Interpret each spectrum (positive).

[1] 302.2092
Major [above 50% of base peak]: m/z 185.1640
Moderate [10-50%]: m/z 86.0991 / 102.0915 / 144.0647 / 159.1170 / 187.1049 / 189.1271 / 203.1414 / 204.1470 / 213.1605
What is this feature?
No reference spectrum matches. No formula scored well. Low-mass fragments fit 102.0915 C5H12NO+. Observed at 76 s.

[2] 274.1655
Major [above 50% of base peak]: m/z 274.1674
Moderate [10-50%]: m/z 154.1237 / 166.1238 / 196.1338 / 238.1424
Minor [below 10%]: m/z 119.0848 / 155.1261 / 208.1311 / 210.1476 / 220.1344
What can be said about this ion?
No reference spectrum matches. No formula scored well. Precursor loses 3 H2O to 220.1344. Observed at 107 s.

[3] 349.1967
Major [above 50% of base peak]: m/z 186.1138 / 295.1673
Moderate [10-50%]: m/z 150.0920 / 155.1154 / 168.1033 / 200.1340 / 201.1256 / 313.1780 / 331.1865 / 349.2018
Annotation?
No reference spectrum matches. No formula scored well. Precursor loses H2O to 331.1865. Low-mass fragments fit 150.0920 C9H12NO+. Observed at 48 s.

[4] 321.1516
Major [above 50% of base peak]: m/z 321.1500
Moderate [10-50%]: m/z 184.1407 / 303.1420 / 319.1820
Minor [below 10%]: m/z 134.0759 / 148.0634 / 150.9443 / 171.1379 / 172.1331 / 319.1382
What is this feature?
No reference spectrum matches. No formula scored well. Precursor loses H2O to 303.1420. Low-mass fragments fit 172.1331 C9H18NO2+, 171.1379 C10H19O2+. Observed at 105 s.

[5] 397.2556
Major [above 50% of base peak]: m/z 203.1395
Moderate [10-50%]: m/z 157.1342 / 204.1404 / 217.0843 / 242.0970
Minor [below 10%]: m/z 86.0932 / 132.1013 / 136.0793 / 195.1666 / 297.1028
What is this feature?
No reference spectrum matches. No formula scored well. Low-mass fragments fit 157.1342 C8H17N2O+. Observed at 44 s.

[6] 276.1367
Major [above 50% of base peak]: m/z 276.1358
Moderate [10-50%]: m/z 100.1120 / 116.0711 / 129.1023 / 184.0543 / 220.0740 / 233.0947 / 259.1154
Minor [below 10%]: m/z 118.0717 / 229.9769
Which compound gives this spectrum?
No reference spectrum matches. No formula scored well. Precursor loses C4H8 to 220.0740. Low-mass fragments fit 129.1023 C6H13N2O+, 116.0711 C5H10NO2+, 100.1120 C6H14N+. Observed at 74 s.

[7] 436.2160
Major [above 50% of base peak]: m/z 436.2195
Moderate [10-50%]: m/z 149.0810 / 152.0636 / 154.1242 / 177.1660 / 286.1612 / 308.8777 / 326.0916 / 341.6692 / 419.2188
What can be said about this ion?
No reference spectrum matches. No formula scored well. Low-mass fragments fit 149.0810 C6H13O4+. Observed at 114 s.

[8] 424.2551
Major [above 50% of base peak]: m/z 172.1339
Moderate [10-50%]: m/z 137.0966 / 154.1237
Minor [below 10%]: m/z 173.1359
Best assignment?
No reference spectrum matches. Tentative formulas, best first: C19H38NO9+ 0.46. Low-mass fragments fit 172.1339 C9H18NO2+, 137.0966 C9H13O+. Observed at 83 s.

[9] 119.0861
Major [above 50% of base peak]: m/z 119.0851 [C9H11+ precursor]
Moderate [10-50%]: m/z 91.0545 [C7H7+ (C2H4 lost)]
Minor [below 10%]: m/z 78.9817 / 115.0533 / 117.0727
What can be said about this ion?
Ion formula probably C9H11+. This scan alone may not settle the call. Observed at 84 s.

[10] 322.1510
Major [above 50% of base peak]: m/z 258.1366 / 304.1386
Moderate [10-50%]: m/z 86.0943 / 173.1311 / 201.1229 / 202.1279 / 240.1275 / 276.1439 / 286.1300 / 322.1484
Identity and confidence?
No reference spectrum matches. No formula scored well. Precursor loses 2 H2O to 286.1300. Observed at 46 s.

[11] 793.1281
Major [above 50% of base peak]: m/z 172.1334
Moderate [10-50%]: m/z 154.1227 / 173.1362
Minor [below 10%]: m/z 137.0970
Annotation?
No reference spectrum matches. No formula scored well. Low-mass fragments fit 172.1334 C9H18NO2+, 154.1227 C9H16NO+. Observed at 97 s.

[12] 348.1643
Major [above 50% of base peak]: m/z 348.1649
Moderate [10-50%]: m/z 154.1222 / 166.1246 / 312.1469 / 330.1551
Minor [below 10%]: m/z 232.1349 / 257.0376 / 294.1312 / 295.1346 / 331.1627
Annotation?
Ion formula probably C15H26NO8+. This scan alone may not settle the call. Observed at 92 s.

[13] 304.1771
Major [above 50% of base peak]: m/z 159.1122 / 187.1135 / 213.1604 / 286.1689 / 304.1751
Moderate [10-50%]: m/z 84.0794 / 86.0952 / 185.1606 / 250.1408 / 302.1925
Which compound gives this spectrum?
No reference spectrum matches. No formula scored well. Observed at 78 s.

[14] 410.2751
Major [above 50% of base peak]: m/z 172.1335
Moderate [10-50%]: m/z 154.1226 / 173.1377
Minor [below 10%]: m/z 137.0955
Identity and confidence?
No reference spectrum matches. Tentative formulas, best first: C19H40NO8+ 0.51. Under C19H40NO8+: peaks explained: 172.1335 C9H18NO2+, 154.1226 C9H16NO+. Observed at 82 s.

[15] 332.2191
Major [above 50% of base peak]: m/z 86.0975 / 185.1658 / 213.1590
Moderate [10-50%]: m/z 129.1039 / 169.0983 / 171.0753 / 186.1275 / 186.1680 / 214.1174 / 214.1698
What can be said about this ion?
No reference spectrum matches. No formula scored well. Observed at 77 s.

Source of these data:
Source: Homo sapiens
Acquired on: maXis impact HD
Study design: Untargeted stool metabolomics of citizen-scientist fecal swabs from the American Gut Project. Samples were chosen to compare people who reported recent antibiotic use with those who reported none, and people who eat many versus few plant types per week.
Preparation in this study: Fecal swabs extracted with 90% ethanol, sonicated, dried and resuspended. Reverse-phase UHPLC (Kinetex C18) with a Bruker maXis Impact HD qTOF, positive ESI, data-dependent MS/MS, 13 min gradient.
Material: stool (fecal swab)
Method: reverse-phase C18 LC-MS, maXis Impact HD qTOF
Extract: 90% ethanol-water
Data set: American Gut Phase 1 - Metabolomics
Accession: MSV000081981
